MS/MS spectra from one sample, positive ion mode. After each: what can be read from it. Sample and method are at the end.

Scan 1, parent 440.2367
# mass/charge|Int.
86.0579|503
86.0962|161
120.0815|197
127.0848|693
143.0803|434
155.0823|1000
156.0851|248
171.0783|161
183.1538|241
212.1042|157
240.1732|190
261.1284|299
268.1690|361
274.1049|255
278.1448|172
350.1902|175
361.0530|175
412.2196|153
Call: Best ion formula, uncertain: C25H34N3O2S+. This scan alone may not settle the call. tR 85 s.

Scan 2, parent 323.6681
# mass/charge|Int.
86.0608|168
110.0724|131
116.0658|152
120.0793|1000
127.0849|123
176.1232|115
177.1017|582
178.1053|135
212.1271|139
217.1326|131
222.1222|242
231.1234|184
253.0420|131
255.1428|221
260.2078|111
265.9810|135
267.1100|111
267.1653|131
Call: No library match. No confident formula. Small ions: 86.0608 C4H8NO+. tR 87 s.

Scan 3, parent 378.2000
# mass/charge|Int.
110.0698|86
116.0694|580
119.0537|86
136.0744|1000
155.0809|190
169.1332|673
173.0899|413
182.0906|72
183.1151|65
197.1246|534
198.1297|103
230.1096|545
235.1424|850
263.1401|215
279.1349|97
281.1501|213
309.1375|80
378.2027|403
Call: [M+H]+ of C19H27N3O5; a weak lead is Tyr-Val-Pro, CC(C)C(NC(=O)C(N)Cc1ccc(O)cc1)C(=O)N1CCCC1C(=O)O or something close to it. tR 88 s.
Possible structures for C19H27N3O5 [M+H]+ (probability): Tyr-Val-Pro, CC(C)C(NC(=O)C(N)Cc1ccc(O)cc1)C(=O)N1CCCC1C(=O)O, p=0.63 | Val-Tyr-Pro, CC(C)C(N)C(=O)NC(Cc1ccc(O)cc1)C(=O)N1CCCC1C(=O)O, p=0.06 | none of these, p=0.31
Assigned peaks: 378.2027 C19H28N3O5+ (precursor) | 281.1501 C14H21N2O4+ (loss of C5H7NO) | 279.1349 C14H19N2O4+ (loss of C5H9NO) | 235.1424 C13H19N2O2+ | 230.1096 C18H14+• | 183.1151 C14H15+ | 182.0906 C8H12N3O2+ | 169.1332 C9H17N2O+ | 155.0809 C7H11N2O2+ | 136.0744 C8H10NO+ | 116.0694 C5H10NO2+ | 110.0698 C5H8N3+

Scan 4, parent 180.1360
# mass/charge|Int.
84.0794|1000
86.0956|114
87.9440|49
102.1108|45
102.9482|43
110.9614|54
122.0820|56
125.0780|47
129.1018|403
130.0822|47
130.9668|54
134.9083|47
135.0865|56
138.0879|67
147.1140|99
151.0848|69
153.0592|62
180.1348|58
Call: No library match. No confident formula. Small ions: 86.0956 C5H12N+, 84.0794 C5H10N+. Possible markers: 84.0794 (lysine or pipecolate immonium). tR 71 s.

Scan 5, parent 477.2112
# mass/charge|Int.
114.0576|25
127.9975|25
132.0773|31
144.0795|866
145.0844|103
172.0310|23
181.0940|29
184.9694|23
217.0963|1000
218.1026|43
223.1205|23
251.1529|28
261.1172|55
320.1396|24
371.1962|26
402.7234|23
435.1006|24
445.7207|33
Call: Best ion formula, uncertain: C26H29N4O5+. tR 86 s.
Assigned peaks: 261.1172 C9H17N4O5+ | 217.0963 C12H13N2O2+ | 144.0795 C10H10N+

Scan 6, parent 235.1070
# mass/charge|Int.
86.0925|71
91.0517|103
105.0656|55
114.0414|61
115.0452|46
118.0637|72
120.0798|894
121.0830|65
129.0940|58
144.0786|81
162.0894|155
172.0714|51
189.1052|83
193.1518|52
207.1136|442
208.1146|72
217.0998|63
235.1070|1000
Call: [M+H]+ of C12H14N2O3; a weak lead is CYCLO(-PHE-SER), O=C1NC(Cc2ccccc2)C(=O)NC1CO or something close to it. This scan alone may not settle the call. tR 62 s.
Possible structures for C12H14N2O3 [M+H]+ (probability): CYCLO(-PHE-SER), O=C1NC(Cc2ccccc2)C(=O)NC1CO, p=0.69 | none of these, p=0.31
Assigned peaks: 235.1070 C12H15N2O3+ (precursor) | 207.1136 C11H15N2O2+ (loss of CO) | 120.0798 C8H10N+ | 118.0637 C8H8N+ | 105.0656 C3H9N2O2+

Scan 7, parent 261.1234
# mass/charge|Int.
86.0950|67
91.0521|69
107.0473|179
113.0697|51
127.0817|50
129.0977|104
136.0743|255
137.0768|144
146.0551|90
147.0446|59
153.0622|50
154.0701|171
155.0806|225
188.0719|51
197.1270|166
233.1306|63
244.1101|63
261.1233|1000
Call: The ion is C14H17N2O3+. This scan alone may not settle the call. tR 82 s.

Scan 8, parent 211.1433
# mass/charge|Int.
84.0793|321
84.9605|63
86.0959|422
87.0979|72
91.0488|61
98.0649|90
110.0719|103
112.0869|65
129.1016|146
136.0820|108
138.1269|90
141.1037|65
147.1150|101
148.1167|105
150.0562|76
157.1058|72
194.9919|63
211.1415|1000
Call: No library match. Candidate ion formulas, none certain: C11H19N2O2+ 0.23. Small ions: 138.1269 C9H16N+, 86.0959 C5H12N+, 84.0793 C5H10N+. Possible markers: 86.0959 (leucine or isoleucine immonium), 84.0793 (lysine or pipecolate immonium). tR 66 s.

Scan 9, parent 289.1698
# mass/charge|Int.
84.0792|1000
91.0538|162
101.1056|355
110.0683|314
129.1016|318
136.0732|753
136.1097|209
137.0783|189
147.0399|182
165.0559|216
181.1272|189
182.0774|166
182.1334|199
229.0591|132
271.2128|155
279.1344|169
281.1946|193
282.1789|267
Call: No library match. No confident formula. Small ions: 91.0538 C7H7+. Possible markers: 91.0538 (benzyl or tropylium). tR 89 s.

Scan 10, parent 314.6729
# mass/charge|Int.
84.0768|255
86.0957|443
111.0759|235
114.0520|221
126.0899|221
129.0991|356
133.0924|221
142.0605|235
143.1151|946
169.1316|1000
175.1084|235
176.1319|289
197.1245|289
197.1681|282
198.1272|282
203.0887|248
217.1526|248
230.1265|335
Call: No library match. No confident formula. Small ions: 86.0957 C5H12N+. Possible markers: 86.0957 (leucine or isoleucine immonium). tR 71 s.

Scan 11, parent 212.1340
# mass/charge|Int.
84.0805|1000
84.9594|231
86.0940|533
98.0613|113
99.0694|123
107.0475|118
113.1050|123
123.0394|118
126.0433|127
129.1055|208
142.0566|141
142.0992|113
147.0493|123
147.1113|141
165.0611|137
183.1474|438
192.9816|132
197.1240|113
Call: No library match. No confident formula. Small ions: 147.1113 C6H15N2O2+. tR 68 s.

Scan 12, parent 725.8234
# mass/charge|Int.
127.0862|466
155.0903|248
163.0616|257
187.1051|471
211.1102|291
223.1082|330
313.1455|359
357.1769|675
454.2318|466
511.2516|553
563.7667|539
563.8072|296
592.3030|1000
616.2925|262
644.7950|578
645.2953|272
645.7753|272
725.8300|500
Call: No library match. No confident formula. Precursor loses C6H10O5 to 563.7667. tR 84 s.

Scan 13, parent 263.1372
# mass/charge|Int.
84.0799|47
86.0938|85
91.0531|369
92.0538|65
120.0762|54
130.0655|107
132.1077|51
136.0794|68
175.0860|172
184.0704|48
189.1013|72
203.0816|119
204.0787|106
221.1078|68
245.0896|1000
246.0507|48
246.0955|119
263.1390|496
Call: Best ion formula, uncertain: C14H19N2O3+. This scan alone may not settle the call. tR 66 s.

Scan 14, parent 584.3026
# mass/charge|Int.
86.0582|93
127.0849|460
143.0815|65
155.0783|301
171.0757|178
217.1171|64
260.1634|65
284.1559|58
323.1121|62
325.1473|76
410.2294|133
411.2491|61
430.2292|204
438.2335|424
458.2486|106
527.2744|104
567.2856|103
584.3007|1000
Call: Likely formula C25H41N7O9 ([M+H]+, ion C25H42N7O9+). This scan alone may not settle the call. tR 89 s.
Assigned peaks: 584.3007 C25H42N7O9+ (precursor) | 438.2335 C20H32N5O6+ | 410.2294 C20H32N3O6+ | 323.1121 C16H19O7+ | 284.1559 C8H22N5O6+ | 260.1634 C16H22NO2+ | 217.1171 C9H17N2O4+ | 171.0757 C7H11N2O3+ | 143.0815 C6H11N2O2+

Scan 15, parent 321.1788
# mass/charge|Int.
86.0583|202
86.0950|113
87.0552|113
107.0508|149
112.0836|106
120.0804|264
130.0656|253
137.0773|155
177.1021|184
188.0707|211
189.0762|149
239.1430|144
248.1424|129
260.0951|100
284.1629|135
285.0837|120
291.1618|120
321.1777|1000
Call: Best ion formula, uncertain: C15H26N2NaO4+. Another ion of the same compound would help confirm this. tR 82 s.

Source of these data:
Source given for the study: Homo sapiens
Mass spectrometer: maXis
Extract: SPE, 100% methanol elution
Setting: anaerobic
Material: culture supernatant
Method: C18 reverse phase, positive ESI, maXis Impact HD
Medium: brain heart infusion broth
Project: HMP cultures full set
Tags: bacteria, cultures, gut
Repository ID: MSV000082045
